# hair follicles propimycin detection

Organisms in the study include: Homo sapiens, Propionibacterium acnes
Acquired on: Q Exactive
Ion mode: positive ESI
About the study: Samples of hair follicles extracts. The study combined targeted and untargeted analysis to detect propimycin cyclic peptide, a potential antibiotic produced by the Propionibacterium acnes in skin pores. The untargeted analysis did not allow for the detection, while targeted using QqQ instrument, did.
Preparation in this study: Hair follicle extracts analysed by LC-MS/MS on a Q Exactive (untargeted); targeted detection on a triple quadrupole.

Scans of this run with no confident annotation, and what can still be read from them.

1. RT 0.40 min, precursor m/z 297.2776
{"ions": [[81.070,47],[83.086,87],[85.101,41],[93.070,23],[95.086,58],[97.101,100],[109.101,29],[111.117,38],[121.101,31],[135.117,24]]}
Fragments: 97.101 C7H13+, 95.086 C7H11+, 83.086 C6H11+, 81.070 C6H9+. A weak lead: FA 18:1 methyl ester, C19H36O2, [M+H]+. Confidence 0.61.

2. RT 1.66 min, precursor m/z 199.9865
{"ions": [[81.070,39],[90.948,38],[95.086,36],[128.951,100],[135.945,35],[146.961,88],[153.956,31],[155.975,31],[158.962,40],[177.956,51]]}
Reads as inorganic or metal-containing ion. Confidence 0.80.

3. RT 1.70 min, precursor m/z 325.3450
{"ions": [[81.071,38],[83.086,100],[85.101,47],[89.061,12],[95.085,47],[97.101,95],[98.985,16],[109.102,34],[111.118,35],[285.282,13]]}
Fragments: 97.101 C7H13+, 83.086 C6H11+. A weak lead: FOH 22:1, C22H44O, [M+H]+. Confidence 0.52.

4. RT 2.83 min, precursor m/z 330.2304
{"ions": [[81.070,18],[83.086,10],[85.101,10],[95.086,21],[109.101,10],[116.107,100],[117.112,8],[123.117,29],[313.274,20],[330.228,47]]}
Low-mass fragments fit 109.101 C8H13+, 95.086 C7H11+, 85.101 C6H13+, 83.086 C6H11+, 81.070 C6H9+. Ranked ion formulas (unconfirmed): C16H33N3O2P+ (78% of fragment height).

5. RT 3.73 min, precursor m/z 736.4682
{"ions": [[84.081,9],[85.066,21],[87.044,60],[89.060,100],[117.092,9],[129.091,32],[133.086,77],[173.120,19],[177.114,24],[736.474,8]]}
Tentative composition C33H70NO16+. Confidence 0.68.

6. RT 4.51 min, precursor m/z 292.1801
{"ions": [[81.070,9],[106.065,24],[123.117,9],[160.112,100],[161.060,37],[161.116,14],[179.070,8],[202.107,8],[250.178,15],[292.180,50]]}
Low-mass fragments fit 160.112 C11H14N+, 106.065 C7H8N+, 81.070 C6H9+.

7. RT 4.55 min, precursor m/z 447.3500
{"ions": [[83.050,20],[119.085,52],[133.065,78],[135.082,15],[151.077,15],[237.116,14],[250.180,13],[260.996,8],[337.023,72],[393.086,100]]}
Low-mass fragments fit 119.085 C9H11+, 83.050 C5H7O+.

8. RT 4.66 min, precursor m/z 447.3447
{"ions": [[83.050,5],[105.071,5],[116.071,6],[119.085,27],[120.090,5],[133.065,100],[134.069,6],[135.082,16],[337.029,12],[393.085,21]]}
Low-mass fragments fit 119.085 C9H11+, 116.071 C5H10NO2+, 83.050 C5H7O+.

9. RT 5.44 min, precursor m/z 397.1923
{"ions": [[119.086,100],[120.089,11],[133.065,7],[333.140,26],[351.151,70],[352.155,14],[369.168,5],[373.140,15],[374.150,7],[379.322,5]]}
Precursor loses C2H6O to 351.151. Low-mass fragments fit 119.086 C9H11+. Ranked ion formulas (unconfirmed): C26H25N2O2+ (61% of fragment height).

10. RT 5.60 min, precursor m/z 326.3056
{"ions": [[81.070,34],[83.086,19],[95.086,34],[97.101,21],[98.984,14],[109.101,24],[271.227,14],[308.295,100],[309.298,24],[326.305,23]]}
Precursor loses H2O to 308.295. C20H40NO2+; most likely C20H39NO2 as [M+H]+. No structure assigned. Confidence 0.82.

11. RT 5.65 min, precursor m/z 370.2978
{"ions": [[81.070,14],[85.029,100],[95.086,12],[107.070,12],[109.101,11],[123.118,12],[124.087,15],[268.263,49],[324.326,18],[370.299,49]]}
Tentative composition C21H40NO4+. A better scan would help confirm this. Confidence 0.83.

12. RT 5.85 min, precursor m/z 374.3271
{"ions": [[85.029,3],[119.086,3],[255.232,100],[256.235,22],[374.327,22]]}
Tentative composition C21H44NO4+. Confidence 0.90.
Possible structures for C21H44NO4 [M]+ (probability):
  bis(2-hydroxyethyl)-methyl-(2-tetradecanoyloxyethyl)azanium, CCCCCCCCCCCCCC(=O)OCC[N+](C)(CCO)CCO: 0.10
  something else: 0.90

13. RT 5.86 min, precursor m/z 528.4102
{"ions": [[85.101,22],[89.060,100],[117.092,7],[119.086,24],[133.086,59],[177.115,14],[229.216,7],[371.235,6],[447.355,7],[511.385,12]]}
Precursor loses NH3 to 511.385. Assigned ions: 511.385 C26H55O9+, 229.216 C14H29O2+, 133.086 C6H13O3+, 119.086 C9H11+, 89.060 C4H9O2+, 85.101 C6H13+. Tentatively CCCCCCCCCCOCCOCCOCCOCCOCCOCCOCCOCCO or a related isomer (C26H54O9, [M+NH4]+). Confidence 0.68.
Possible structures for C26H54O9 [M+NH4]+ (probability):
  CCCCCCCCCCOCCOCCOCCOCCOCCOCCOCCOCCO: 0.68
  something else: 0.32

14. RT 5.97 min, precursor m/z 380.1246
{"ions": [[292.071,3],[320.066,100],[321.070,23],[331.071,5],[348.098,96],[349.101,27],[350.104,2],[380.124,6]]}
Precursor loses CH4O to 348.098. Assigned ions: 348.098 C19H14N3O4+, 331.071 C19H11N2O4+, 320.066 C17H10N3O4+. [M+H]+ of C20H17N3O5; best candidate, uncertain: COCCCn1c(=O)c2c(N)c3c(=O)c4ccccc4c(=O)c3c(N)c2c1=O. Confidence 0.58.
Possible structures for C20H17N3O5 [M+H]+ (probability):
  COCCCn1c(=O)c2c(N)c3c(=O)c4ccccc4c(=O)c3c(N)c2c1=O: 0.58
  CCC(OC)n1c(=O)c2c(N)c3c(=O)c4ccccc4c(=O)c3c(N)c2c1=O: 0.05
  COCCCNc1c2c(=O)[nH]c(=O)c2c(N)c2c(=O)c3ccccc3c(=O)c12: 0.04
  something else: 0.33

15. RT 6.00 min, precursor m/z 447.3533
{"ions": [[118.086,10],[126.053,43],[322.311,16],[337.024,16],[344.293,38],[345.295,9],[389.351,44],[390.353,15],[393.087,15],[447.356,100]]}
Tentatively CCCCCCCCC=CCCCCCCCC(=O)NCCC[N+](C)(C)CC(=O)[O-] or a related isomer (C25H48N2O3, [M+Na]+). Confidence 0.50.
Possible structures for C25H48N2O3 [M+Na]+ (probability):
  CCCCCCCCC=CCCCCCCCC(=O)NCCC[N+](C)(C)CC(=O)[O-]: 0.50
  something else: 0.50

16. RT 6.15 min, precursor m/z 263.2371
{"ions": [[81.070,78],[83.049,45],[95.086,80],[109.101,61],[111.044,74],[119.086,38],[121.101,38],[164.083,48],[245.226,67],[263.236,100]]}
Precursor loses H2O to 245.226. C18H31O+; most likely C18H32O2 as [M+H-H2O]+. No structure assigned. Confidence 0.86.

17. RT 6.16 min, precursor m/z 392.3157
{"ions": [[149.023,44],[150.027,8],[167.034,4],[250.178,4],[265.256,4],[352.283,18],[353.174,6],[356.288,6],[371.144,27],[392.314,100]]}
Unassigned.

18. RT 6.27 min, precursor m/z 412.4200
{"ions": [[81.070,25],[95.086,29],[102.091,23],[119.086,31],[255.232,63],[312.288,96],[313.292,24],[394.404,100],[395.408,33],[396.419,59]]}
Low-mass fragments fit 119.086 C9H11+, 95.086 C7H11+, 81.070 C6H9+.

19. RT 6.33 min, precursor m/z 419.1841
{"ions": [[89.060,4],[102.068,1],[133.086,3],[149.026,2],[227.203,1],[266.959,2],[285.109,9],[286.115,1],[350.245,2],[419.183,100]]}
Low-mass fragments fit 89.060 C4H9O2+. Commonly read as 89.060 (polyethylene glycol unit), though other structures fit.

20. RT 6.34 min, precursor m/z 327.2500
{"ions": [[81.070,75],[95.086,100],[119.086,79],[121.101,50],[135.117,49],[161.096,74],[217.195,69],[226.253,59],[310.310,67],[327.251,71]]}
Low-mass fragments fit 119.086 C9H11+, 95.086 C7H11+, 81.070 C6H9+. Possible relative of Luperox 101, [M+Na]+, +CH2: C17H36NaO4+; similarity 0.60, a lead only.

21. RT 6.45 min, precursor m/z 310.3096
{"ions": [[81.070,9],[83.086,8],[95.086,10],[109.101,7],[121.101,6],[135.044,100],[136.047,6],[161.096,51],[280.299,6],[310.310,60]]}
Tentative composition C20H40NO+.

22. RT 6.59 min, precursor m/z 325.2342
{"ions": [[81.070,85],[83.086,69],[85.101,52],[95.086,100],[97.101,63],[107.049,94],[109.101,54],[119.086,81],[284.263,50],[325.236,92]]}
A weak lead: MG 14:0, C17H34O4, [M+Na]+. This ion alone may not settle the call. Confidence 0.68.

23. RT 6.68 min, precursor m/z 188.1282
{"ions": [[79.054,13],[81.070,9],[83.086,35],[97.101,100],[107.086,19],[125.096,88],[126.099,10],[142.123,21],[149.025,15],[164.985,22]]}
Precursor loses CH2O2 to 142.123. Assigned ions: 125.096 C8H13O+, 97.101 C7H13+. C9H18NO3+; most likely C9H17NO3 as [M+H]+. No structure assigned. Confidence 0.89.

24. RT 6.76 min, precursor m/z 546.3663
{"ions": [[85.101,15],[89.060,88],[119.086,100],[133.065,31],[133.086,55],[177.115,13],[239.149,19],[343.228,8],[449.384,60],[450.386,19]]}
Fragments: 449.384 C25H53O6+, 119.086 C9H11+, 89.060 C4H9O2+. C25H56NO9S+; most likely C25H52O9S as [M+NH4]+. No structure assigned. Class: Organic sulfuric acids and derivatives. Confidence 0.88.
Possible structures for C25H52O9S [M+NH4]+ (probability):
  CCCCCCCCCCCCCCCOCCOCCOCCOCCOCCOS(=O)(=O)O: 0.47
  something else: 0.53

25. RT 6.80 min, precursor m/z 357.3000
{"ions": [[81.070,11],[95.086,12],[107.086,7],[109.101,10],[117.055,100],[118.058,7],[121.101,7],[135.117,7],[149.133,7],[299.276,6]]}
Assigned ions: 149.133 C11H17+, 117.055 C5H9O3+, 109.101 C8H13+, 107.086 C8H11+, 95.086 C7H11+, 81.070 C6H9+. Tentative composition C21H41O4+.

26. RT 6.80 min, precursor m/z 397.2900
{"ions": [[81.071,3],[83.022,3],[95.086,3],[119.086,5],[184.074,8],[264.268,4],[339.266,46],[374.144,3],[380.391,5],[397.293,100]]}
Low-mass fragments fit 119.086 C9H11+, 95.086 C7H11+, 81.071 C6H9+.

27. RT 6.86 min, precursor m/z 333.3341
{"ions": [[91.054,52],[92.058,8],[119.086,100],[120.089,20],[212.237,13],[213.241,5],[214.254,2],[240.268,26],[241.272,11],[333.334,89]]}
Tentatively dodecyl-[(4-ethylphenyl)methyl]-dimethylazanium, CCCCCCCCCCCC[N+](C)(C)Cc1ccc(CC)cc1 or a related isomer (C23H42N, [M]+). Class: Benzene and substituted derivatives. The selected precursor is its M+1 isotope peak. Confidence 0.66.

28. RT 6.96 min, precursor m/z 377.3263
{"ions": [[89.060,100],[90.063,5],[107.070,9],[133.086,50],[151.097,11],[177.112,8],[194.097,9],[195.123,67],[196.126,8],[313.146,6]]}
Main product ions: 195.123 C8H19O5+, 151.097 C6H15O4+, 107.070 C4H11O3+. Tentatively 2-[2-[2-(2-tridecoxyethoxy)ethoxy]ethoxy]ethanol, CCCCCCCCCCCCCOCCOCCOCCOCCO or a related isomer (C21H44O5, [M+H]+). Class: Organooxygen compounds. Confidence 0.59.
Possible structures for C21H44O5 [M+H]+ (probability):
  2-[2-[2-(2-tridecoxyethoxy)ethoxy]ethoxy]ethanol, CCCCCCCCCCCCCOCCOCCOCCOCCO: 0.59
  something else: 0.41

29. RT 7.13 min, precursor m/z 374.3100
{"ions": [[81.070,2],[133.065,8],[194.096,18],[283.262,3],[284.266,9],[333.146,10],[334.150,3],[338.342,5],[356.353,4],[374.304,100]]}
Low-mass fragments fit 81.070 C6H9+.

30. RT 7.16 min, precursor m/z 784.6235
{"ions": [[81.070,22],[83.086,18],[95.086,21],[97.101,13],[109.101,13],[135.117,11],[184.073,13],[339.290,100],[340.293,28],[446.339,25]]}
Main product ions: 446.339 C24H49NO4P+, 339.290 C21H39O3+. C45H87NO7P+; most likely C45H86NO7P as [M+H]+. No structure assigned. Class: Glycerophospholipids. Confidence 0.92.

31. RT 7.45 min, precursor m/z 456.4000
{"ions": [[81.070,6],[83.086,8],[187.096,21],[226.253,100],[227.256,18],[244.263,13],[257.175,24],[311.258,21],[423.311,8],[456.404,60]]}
Low-mass fragments fit 83.086 C6H11+, 81.070 C6H9+.

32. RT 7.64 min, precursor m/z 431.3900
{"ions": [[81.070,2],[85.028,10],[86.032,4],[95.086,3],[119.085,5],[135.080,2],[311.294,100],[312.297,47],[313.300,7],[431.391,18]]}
Low-mass fragments fit 119.085 C9H11+, 85.028 C4H5O2+.

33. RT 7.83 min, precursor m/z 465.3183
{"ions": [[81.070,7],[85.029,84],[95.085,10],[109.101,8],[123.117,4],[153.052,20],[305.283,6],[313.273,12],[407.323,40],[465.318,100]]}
Low-mass fragments fit 109.101 C8H13+, 95.085 C7H11+, 85.029 C4H5O2+, 81.070 C6H9+.

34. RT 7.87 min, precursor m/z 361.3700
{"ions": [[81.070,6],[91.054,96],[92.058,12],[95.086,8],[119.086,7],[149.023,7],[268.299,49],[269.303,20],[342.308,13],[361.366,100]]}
Low-mass fragments fit 119.086 C9H11+, 95.086 C7H11+, 91.054 C7H7+, 81.070 C6H9+. Commonly read as 91.054 (benzyl or tropylium), though other structures fit.
